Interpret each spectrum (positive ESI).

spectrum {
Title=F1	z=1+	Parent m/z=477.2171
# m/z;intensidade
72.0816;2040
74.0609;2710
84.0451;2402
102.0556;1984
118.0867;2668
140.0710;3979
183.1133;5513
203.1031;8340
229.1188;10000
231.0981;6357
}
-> Small ions: 140.0710 C7H10NO2+, 118.0867 C5H12NO2+, 102.0556 C4H8NO2+, 84.0451 C4H6NO+. No formula scored well. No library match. Retention time: 1.2 min.

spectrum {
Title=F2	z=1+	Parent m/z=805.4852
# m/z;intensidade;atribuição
57.0707;1505;C4H9+
81.0709;986;C6H9+
90.9775;1765;
95.0860;699;C7H11+
123.1162;606;
158.9642;720;
203.0524;825;C6H12NaO6+
218.7975;693;
226.9518;1154;
283.0193;10000;C6H13NaO9P+
}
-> Probably PI 30:0, C39H75O13P, as [M+Na]+. Retention time: 14.0 min.

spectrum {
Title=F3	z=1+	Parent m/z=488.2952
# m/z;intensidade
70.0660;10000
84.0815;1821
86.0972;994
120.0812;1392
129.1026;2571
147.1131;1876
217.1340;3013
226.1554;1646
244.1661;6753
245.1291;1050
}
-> Small ions: 147.1131 C6H15N2O2+, 129.1026 C6H13N2O+, 120.0812 C8H10N+, 86.0972 C5H12N+, 84.0815 C5H10N+. No formula scored well. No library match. Retention time: 3.4 min.

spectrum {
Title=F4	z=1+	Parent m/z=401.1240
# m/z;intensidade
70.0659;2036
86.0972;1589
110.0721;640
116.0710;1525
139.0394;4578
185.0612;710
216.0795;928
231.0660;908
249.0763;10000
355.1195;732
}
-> Small ions: 139.0394 C7H7O3+, 116.0710 C5H10NO2+, 110.0721 C5H8N3+, 86.0972 C5H12N+. Ranked ion formulas (unconfirmed): C14H21N6O6S+ 0.09. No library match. Retention time: 6.5 min.

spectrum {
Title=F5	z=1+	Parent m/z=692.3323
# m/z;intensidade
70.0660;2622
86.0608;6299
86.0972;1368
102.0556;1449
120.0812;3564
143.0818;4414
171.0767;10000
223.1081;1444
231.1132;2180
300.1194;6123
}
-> Small ions: 171.0767 C7H11N2O3+, 143.0818 C6H11N2O2+, 120.0812 C8H10N+, 102.0556 C4H8NO2+, 86.0972 C5H12N+, 86.0608 C4H8NO+. No formula scored well. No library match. Retention time: 4.2 min.

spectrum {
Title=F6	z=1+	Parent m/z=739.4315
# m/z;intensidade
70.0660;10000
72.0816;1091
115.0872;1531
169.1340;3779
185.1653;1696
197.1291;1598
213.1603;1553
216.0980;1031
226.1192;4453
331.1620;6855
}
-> Small ions: 169.1340 C9H17N2O+, 115.0872 C5H11N2O+. No formula scored well. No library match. Retention time: 4.1 min.

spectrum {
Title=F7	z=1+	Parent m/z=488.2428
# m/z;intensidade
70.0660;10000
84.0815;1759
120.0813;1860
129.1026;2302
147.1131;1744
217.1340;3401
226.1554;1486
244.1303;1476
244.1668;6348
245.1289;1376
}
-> Small ions: 147.1131 C6H15N2O2+, 129.1026 C6H13N2O+, 120.0813 C8H10N+, 84.0815 C5H10N+. No formula scored well. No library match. Retention time: 3.8 min.

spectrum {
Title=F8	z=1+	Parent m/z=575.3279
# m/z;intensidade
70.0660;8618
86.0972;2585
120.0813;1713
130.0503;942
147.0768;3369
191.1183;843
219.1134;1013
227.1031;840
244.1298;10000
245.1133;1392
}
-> Small ions: 147.0768 C5H11N2O3+, 130.0503 C5H8NO3+, 120.0813 C8H10N+, 86.0972 C5H12N+. No formula scored well. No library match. Retention time: 4.7 min.

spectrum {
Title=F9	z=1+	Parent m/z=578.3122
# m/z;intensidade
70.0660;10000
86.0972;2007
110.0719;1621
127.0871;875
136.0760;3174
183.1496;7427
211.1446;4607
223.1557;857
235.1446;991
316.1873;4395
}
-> Small ions: 136.0760 C8H10NO+, 127.0871 C6H11N2O+, 110.0719 C5H8N3+, 86.0972 C5H12N+. No formula scored well. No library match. Retention time: 3.8 min.

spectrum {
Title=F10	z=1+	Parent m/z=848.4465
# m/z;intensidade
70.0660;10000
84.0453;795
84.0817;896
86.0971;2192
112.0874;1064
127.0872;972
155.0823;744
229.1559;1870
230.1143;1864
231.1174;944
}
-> Small ions: 155.0823 C7H11N2O2+, 127.0872 C6H11N2O+, 112.0874 C5H10N3+, 86.0971 C5H12N+. No formula scored well. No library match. Retention time: 4.6 min.

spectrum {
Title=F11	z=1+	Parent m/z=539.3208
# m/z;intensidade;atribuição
70.0660;9956;C4H8N+
72.0816;981;C4H10N+
86.0972;3450;C5H12N+
127.0871;10000;C6H11N2O+
136.0761;2952;C8H10NO+
155.0819;7998;C7H11N2O2+
183.1498;1172;C10H19N2O+
215.1396;6587;C10H19N2O3+
250.1556;1001;C13H20N3O2+
272.1610;2893;C12H22N3O4+
}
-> [M+H]+ of C25H42N6O7; a weak lead is CCC(C)C(NC(=O)C1CCCN1C(=O)CN)C(=O)NCC(=O)N1CCCC1C(=O)NC(C(=O)O)C(C)C or something close to it. Retention time: 4.0 min.
Chance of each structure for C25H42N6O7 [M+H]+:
  CCC(C)C(NC(=O)C1CCCN1C(=O)CN)C(=O)NCC(=O)N1CCCC1C(=O)NC(C(=O)O)C(C)C: 33%
  CC(C)CC(NC(=O)C1CCCN1C(=O)CN)C(=O)NCC(=O)N1CCCC1C(=O)NC(C(=O)O)C(C)C (in silico): 5%
  none of these: 62%

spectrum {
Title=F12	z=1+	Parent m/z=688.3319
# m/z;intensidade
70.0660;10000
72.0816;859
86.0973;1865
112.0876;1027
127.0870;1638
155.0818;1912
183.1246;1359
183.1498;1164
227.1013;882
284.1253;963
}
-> Small ions: 155.0818 C7H11N2O2+, 127.0870 C6H11N2O+, 112.0876 C5H10N3+, 86.0973 C5H12N+. No formula scored well. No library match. Retention time: 2.2 min.

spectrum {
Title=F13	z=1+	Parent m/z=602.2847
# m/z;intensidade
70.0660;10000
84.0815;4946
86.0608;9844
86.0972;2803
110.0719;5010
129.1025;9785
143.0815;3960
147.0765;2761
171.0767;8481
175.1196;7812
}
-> Small ions: 171.0767 C7H11N2O3+, 147.0765 C5H11N2O3+, 143.0815 C6H11N2O2+, 129.1025 C6H13N2O+, 110.0719 C5H8N3+, 86.0972 C5H12N+, 86.0608 C4H8NO+, 84.0815 C5H10N+. No formula scored well. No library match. Retention time: 0.7 min.

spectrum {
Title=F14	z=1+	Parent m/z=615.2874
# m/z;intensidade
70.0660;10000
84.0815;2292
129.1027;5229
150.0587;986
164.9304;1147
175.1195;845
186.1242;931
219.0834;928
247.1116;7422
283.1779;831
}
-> Small ions: 129.1027 C6H13N2O+, 84.0815 C5H10N+. No formula scored well. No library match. Retention time: 0.7 min.

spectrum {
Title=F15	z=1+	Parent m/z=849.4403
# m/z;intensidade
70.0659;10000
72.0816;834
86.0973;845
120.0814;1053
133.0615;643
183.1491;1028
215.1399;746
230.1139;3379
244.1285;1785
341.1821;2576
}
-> Small ions: 120.0814 C8H10N+, 72.0816 C4H10N+. No formula scored well. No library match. Retention time: 6.4 min.

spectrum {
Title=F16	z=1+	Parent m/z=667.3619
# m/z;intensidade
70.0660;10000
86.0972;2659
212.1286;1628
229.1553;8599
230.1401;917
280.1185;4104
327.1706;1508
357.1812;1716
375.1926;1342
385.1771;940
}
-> Small ions: 86.0972 C5H12N+. No formula scored well. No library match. Retention time: 4.6 min.

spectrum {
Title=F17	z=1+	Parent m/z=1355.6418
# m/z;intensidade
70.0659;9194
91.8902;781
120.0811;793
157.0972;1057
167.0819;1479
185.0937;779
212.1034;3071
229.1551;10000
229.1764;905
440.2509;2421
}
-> Small ions: 167.0819 C8H11N2O2+, 120.0811 C8H10N+. No formula scored well. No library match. Retention time: 6.7 min.

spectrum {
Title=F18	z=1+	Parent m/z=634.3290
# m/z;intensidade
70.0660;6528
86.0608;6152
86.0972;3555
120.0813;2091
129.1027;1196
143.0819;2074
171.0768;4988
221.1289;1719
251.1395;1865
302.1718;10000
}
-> Small ions: 171.0768 C7H11N2O3+, 143.0819 C6H11N2O2+, 129.1027 C6H13N2O+, 120.0813 C8H10N+, 86.0972 C5H12N+, 86.0608 C4H8NO+. No formula scored well. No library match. Retention time: 4.5 min.

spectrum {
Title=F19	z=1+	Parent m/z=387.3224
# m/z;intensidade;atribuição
70.0659;2219;C4H8N+
115.0871;10000;C5H11N2O+
116.0711;991;C5H10NO2+
351.3010;754;C21H39N2O2+ (2 H2O lost)
369.3127;1230;C21H41N2O3+ (H2O lost)
387.3231;592;C21H43N2O4+ precursor
}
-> [M+H]+ of C21H42N2O4; a weak lead is 3-hydroxyhexadecanoyl ornithine, CCCCCCCCCCCCCC(O)CC(=O)NC(CCCN)C(=O)O or something close to it. Retention time: 9.1 min.
Chance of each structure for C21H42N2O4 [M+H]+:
  3-hydroxyhexadecanoyl ornithine, CCCCCCCCCCCCCC(O)CC(=O)NC(CCCN)C(=O)O: 56%
  none of these: 44%

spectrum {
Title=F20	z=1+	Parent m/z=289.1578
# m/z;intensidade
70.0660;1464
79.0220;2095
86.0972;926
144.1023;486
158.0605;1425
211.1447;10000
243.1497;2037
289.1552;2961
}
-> Small ions: 86.0972 C5H12N+. Ranked ion formulas (unconfirmed): C13H25N2O3S+ 0.40. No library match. Retention time: 4.5 min.

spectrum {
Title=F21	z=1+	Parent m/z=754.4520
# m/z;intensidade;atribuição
70.0660;10000;C4H8N+
72.0817;804;C4H10N+
86.0973;767;C5H12N+
98.0606;726;C5H8NO+
169.1340;3496;C9H17N2O+
197.1290;4966;C10H17N2O2+
215.1397;1573;C10H19N2O3+
263.1397;4084;C14H19N2O3+
296.1977;2625;C15H26N3O3+
360.1927;5630;C19H26N3O4+
}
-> Ion formula C39H60N7O8+; adduct and structure open. A better scan would help confirm this. Retention time: 5.9 min.

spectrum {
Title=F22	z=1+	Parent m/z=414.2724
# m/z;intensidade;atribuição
70.0659;8789;C4H8N+
84.0815;10000;C5H10N+
116.0711;2803;C5H10NO2+
127.0870;2734;C6H11N2O+
129.1026;5977;C6H13N2O+
147.0768;2417;C5H11N2O3+
155.0819;2325;C7H11N2O2+
244.1315;5581;
299.2083;3342;C14H27N4O3+
414.2771;2573;C19H36N5O5+ precursor
}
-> C19H36N5O5+; most likely C19H35N5O5 as [M+H]+. No structure assigned. A better scan would help confirm this. Retention time: 0.7 min.
Chance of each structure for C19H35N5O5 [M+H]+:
  CC(NC(=O)C(N)CCCCN)C(=O)NC(C(=O)N1CCCC1C(=O)O)C(C)C (in silico): 15%
  none of these: 85%

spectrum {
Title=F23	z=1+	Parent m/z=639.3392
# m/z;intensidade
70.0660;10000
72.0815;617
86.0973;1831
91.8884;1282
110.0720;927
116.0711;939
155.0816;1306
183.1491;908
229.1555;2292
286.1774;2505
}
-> Small ions: 155.0816 C7H11N2O2+, 116.0711 C5H10NO2+, 110.0720 C5H8N3+, 72.0815 C4H10N+. No formula scored well. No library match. Retention time: 6.4 min.

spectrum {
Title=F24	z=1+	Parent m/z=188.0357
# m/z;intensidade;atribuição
70.0660;3123;C4H8N+
71.0693;2217;
72.0816;3938;C4H10N+
84.0816;3179;C5H10N+
86.0972;1211;
96.0062;1976;C2H3NNaO2+ (C3H8OS lost)
100.0763;1337;C5H10NO+ (HNaO2S lost)
124.0374;9707;C4H7NNaO2+ (CH4OS lost)
165.0071;1315;
188.0356;10000;C5H11NNaO3S+ precursor
}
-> [M+Na]+ of C5H11NO3S, probably Methionine sulfoxide, C[S+]([O-])CCC(N)C(=O)O. Retention time: 0.6 min.
Chance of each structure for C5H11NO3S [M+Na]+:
  Methionine sulfoxide, C[S+]([O-])CCC(N)C(=O)O: 76%
  none of these: 24%

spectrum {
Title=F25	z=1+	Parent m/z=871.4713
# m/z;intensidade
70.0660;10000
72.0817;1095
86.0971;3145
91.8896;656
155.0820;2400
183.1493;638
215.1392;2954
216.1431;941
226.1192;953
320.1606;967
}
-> Small ions: 155.0820 C7H11N2O2+, 86.0971 C5H12N+. No formula scored well. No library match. Retention time: 5.8 min.

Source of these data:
Organism or sample type: Akkermansia muciniphila
MS platform: Q Exactive
Method: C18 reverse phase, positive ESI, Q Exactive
Treatment: chemical mixture added
Time: 18 h
Strain: ATCC BAA-835
Extract: methanol-water 4:1
Data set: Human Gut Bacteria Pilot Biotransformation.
